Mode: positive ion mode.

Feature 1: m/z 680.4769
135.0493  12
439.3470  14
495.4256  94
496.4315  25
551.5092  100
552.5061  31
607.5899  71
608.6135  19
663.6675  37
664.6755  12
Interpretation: Best ion formula, uncertain: C42H67NO4P+. A better scan would help confirm this. RT = 717 s

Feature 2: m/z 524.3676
104.1103  29
105.1159  5
123.0779  4
184.0731  100 [C5H15NO4P+]
185.0847  5
341.3026  24
342.2979  6
Interpretation: The ion is C26H55NO7P+. Class: Glycerophospholipids. A better scan would help confirm this. Estimated probability 0.98. RT = 464 s

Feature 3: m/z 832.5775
86.1032  10
111.0798  7 [C7H11O+]
146.9824  40 [C2H5NaO4P+]
184.0730  100
649.5168  55
650.5266  18
651.5369  7
773.5101  23 [C43H75NaO8P+ loss of C3H9N]
774.5111  17
832.5827  49 [C46H84NNaO8P+ precursor]
Interpretation: Best ion formula, uncertain: C46H84NNaO8P+. Class: Glycerophospholipids. Estimated probability 0.61. RT = 523 s

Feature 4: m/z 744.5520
184.0730  100 [C5H15NO4P+]
185.0792  9
601.5130  14
602.5077  5
605.5555  4
Interpretation: The ion is C41H79NO8P+. Class: Glycerophospholipids. A better scan would help confirm this. Estimated probability 0.93. RT = 557 s

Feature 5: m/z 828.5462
86.1028  18
146.9853  47 [C4H4O4P+]
184.0737  100 [C5H15NO4P+]
185.0770  11
643.4666  17
644.4684  12
645.4787  21
649.5132  26
773.5189  18 [C48H72NO5P+•]
828.5555  25 [C48H79NO8P+ precursor]
Interpretation: Likely the lipid PC 40:9 (C48H78NO8P, [M+H]+). Estimated probability 0.76. RT = 529 s

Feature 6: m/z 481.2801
125.0035  5
127.0723  5 [C5H12NaO2+]
140.0695  9 [C5H11NNaO2+]
155.0117  6
195.0988  10
197.1222  5
219.2080  5
237.1133  8 [C14H16NNaO+•]
343.2224  5
481.2842  100 [C30H38N2NaO2+ precursor]
Interpretation: The ion is C30H38N2NaO2+. This ion alone may not settle the call. Estimated probability 0.93. RT = 579 s

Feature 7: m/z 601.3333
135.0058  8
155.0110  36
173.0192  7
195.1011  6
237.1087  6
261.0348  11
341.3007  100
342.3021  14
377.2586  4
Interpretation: The ion is C27H54O12P+. A better scan would help confirm this. RT = 472 s

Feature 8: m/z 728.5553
104.1174  8
132.9846  8
184.0754  100 [C12H10NO+]
237.1108  8
339.2869  18
340.2972  9
359.2170  22
365.3024  9
685.4444  11
728.5603  10 [C41H79NO7P+ precursor]
Interpretation: Best ion formula, uncertain: C41H79NO7P+. RT = 592 s

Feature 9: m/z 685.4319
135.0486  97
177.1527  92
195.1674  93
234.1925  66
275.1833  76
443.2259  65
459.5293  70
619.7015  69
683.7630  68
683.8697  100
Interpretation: The ion is C42H63NaO4P+. This ion alone may not settle the call. RT = 713 s

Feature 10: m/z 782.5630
146.9841  63 [C4H4O4P+]
184.0748  100
577.5178  17
597.4827  6
599.5004  32 [C37H68NaO4+ loss of C5H14NO4P]
600.5042  12
723.4926  32 [C39H73NaO8P+ loss of C3H9N]
724.4969  13
780.5522  7
782.5674  46 [C42H82NNaO8P+ precursor]
Interpretation: The ion is C42H82NNaO8P+. Class: Glycerophospholipids. Estimated probability 1.00. RT = 524 s

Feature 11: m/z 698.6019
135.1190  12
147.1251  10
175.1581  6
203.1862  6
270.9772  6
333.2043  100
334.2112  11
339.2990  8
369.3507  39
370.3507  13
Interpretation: Best ion formula, uncertain: C45H80NO4+. This ion alone may not settle the call. RT = 619 s

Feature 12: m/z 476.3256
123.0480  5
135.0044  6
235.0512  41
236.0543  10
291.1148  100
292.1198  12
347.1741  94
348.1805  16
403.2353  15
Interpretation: Best ion formula, uncertain: C28H47NO3P+. A better scan would help confirm this. RT = 579 s

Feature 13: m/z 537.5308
134.1050  8
165.1079  7
179.0697  7
200.9605  7
251.1188  7
281.2834  12 [C19H37O+]
282.2797  100 [C18H36NO+]
283.2848  35
299.3059  24 [C18H39N2O+]
300.3054  17
Interpretation: Best ion formula, uncertain: C34H69N2O2+. Estimated probability 0.56. RT = 597 s.
Chance of each structure for C34H68N2O2 [M+H]+: N-[2-(hexadecanoylamino)ethyl]hexadecanamide, CCCCCCCCCCCCCCCC(=O)NCCNC(=O)CCCCCCCCCCCCCCC: 0.30 | 2-hexyl-N-[2-(2-hexyldecanoylamino)ethyl]decanamide, CCCCCCCCC(CCCCCC)C(=O)NCCNC(=O)C(CCCCCC)CCCCCCCC: 0.03 | other: 0.67

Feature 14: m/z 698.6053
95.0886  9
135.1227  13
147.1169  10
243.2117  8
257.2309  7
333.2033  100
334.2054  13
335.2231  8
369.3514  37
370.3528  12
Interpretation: Best ion formula, uncertain: C45H80NO4+. RT = 666 s

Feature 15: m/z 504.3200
123.0425  5
223.0913  5
263.0480  18
319.1099  47 [C19H15N2O3+ loss of C12H27N]
320.1063  12
375.1694  100 [C23H23N2O3+ loss of C8H19N]
376.1738  30
389.2901  5
431.2354  15 [C27H31N2O3+ loss of C4H11N]
432.2399  6
Interpretation: Best ion formula, uncertain: C31H42N3O3+. A better scan would help confirm this. Estimated probability 0.79. RT = 536 s

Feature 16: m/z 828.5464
146.9837  93 [C4H4O4P+]
643.4661  41
645.4820  100
646.4852  41
649.5146  69
769.4747  76
770.4763  38
773.5078  52 [C43H75NaO8P+ loss of C3H5N]
826.5381  31
828.5499  91 [C46H80NNaO8P+ precursor]
Interpretation: Best ion formula, uncertain: C46H80NNaO8P+. Estimated probability 0.53. RT = 531 s

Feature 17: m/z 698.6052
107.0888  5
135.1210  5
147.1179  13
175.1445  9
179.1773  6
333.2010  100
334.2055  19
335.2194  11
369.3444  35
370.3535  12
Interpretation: Best ion formula, uncertain: C45H80NO4+. This ion alone may not settle the call. Much of the strong signal is not assigned to this ion. RT = 662 s

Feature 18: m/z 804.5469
146.9827  19
184.0743  100 [C5H15NO4P+]
185.0761  5
621.4861  8 [C34H70O7P+ loss of C12H9NO]
622.4848  5
745.4871  6
746.4581  5
746.4860  5
749.5230  6
804.5447  15
Interpretation: C46H79NO8P+; most likely C46H78NO8P as [M+H]+. No structure assigned. Class: Glycerophospholipids. A better scan would help confirm this. Estimated probability 0.89. RT = 505 s

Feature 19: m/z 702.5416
111.1192  8
184.0742  100 [C5H15NO4P+]
266.2899  8
279.2637  8
313.2744  8 [C19H37O3+]
335.2189  8
339.2868  78
340.3092  12
364.2611  10 [C18H39NO4P+]
563.5526  7
Interpretation: The ion is C39H77NO7P+. Class: Glycerophospholipids. A better scan would help confirm this. Estimated probability 0.91. RT = 563 s

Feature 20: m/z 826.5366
133.0847  12
146.9822  36
184.0745  100 [C5H15NO4P+]
191.1268  13
573.4871  15 [C37H65O4+]
643.4807  19
645.4814  16
756.5423  20
764.4840  13
826.5443  19 [C48H77NO8P+ precursor]
Interpretation: Best ion formula, uncertain: C48H77NO8P+. Class: Glycerophospholipids. A better scan would help confirm this. Estimated probability 0.78. RT = 528 s

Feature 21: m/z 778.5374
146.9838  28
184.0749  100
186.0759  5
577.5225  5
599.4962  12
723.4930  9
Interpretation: Best ion formula, uncertain: C44H77NO8P+. A better scan would help confirm this. RT = 482 s

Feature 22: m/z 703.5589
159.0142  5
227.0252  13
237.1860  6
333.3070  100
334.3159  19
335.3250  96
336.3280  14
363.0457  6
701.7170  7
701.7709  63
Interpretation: Best ion formula, uncertain: C45H76NaO4+. A better scan would help confirm this. Much of the strong signal is not assigned to this ion. RT = 698 s

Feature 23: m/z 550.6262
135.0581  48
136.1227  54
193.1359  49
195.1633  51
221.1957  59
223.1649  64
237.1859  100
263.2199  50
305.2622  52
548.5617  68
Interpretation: Best ion formula, uncertain: C38H80N+. A better scan would help confirm this. RT = 702 s

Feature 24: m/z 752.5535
89.0646  7
95.0896  6
146.9845  23 [C4H4O4P+]
184.0738  100 [C5H15NO4P+]
185.0778  6
361.2711  14
551.4969  8
573.4750  12
697.4813  18
707.4884  7
Interpretation: C43H79NO7P+; most likely C43H78NO7P as [M+H]+. No structure assigned. Class: Glycerophospholipids. Estimated probability 0.77. RT = 546 s

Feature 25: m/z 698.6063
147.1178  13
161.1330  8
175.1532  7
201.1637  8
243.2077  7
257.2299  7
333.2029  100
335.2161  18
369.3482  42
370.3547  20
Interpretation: Best ion formula, uncertain: C45H80NO4+. This ion alone may not settle the call. RT = 667 s

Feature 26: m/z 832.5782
146.9847  38 [C4H4O4P+]
184.0747  100
185.0745  10
649.5149  39
650.5164  18
651.5206  9
773.5084  24 [C43H75NaO8P+ loss of C3H9N]
774.5091  10
775.5087  9
832.5889  41 [C46H84NNaO8P+ precursor]
Interpretation: Best ion formula, uncertain: C46H84NNaO8P+. Class: Glycerophospholipids. Estimated probability 0.61. RT = 492 s

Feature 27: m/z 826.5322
146.9832  23
175.1336  8 [C9H19O3+]
184.0737  100 [C5H15NO4P+]
185.0762  18
191.1219  10
643.4603  12
644.4709  14 [C42H62NO4+ loss of C6H15O4P]
645.4826  9
756.5655  10
763.4946  9
Interpretation: Best ion formula, uncertain: C48H77NO8P+. Class: Glycerophospholipids. Estimated probability 0.78. RT = 515 s

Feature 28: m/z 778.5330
86.1019  8
146.9842  100 [C4H4O4P+]
184.0740  87
577.5182  19
595.4731  10
597.4843  23
599.4985  45
721.4747  19
723.4916  47
778.5396  15 [C42H78NNaO8P+ precursor]
Interpretation: Best ion formula, uncertain: C42H78NNaO8P+. Class: Glycerophospholipids. Estimated probability 0.59. RT = 525 s

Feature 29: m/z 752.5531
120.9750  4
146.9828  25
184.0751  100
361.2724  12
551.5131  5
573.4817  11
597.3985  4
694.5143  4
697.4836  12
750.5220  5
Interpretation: The ion is C43H79NO7P+. A better scan would help confirm this. RT = 514 s

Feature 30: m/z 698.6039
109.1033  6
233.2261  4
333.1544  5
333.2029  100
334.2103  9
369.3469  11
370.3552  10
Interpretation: Best ion formula, uncertain: C45H80NO4+. This ion alone may not settle the call. RT = 649 s

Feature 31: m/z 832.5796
86.1016  16
146.9847  66 [C4H4O4P+]
184.0746  55
627.5266  13
649.5172  83
650.5209  31
651.5228  9
773.5117  70 [C43H75NaO8P+ loss of C3H9N]
774.5133  26
832.5824  100 [C46H84NNaO8P+ precursor]
Interpretation: Best ion formula, uncertain: C46H84NNaO8P+. Class: Glycerophospholipids. Estimated probability 0.61. RT = 525 s

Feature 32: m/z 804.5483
146.9858  11
184.0741  100 [C5H15NO4P+]
185.0788  11
619.4728  5
621.4929  5
745.4767  4
804.5405  5
Interpretation: Likely the lipid PC 38:7 (C46H78NO8P, [M+H]+). Estimated probability 0.90. RT = 500 s

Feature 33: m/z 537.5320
281.2938  10
282.2786  100 [C18H36NO+]
283.2820  21
299.2997  6
Interpretation: [M+H]+ of C34H68N2O2; a weak lead is N-[2-(hexadecanoylamino)ethyl]hexadecanamide, CCCCCCCCCCCCCCCC(=O)NCCNC(=O)CCCCCCCCCCCCCCC or something close to it. A better scan would help confirm this. Estimated probability 0.70. RT = 605 s.
Chance of each structure for C34H68N2O2 [M+H]+: N-[2-(hexadecanoylamino)ethyl]hexadecanamide, CCCCCCCCCCCCCCCC(=O)NCCNC(=O)CCCCCCCCCCCCCCC: 0.70 | other: 0.30

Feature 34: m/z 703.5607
184.1067  6
195.1302  6
226.9895  7
333.2012  5
333.2549  100
334.2563  21
335.2714  65
336.2725  28
339.2532  5 [C20H35O4+]
701.6577  46
Interpretation: Best ion formula, uncertain: C45H76NaO4+. A better scan would help confirm this. Estimated probability 0.66. RT = 697 s

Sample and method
Source: Mus musculus
MS platform: maXis 4G
Treatment: taurocholic acid gavage
Material: liver
Extract: methanol-water (7:3)
Dataset: Bile acids gavage experiment
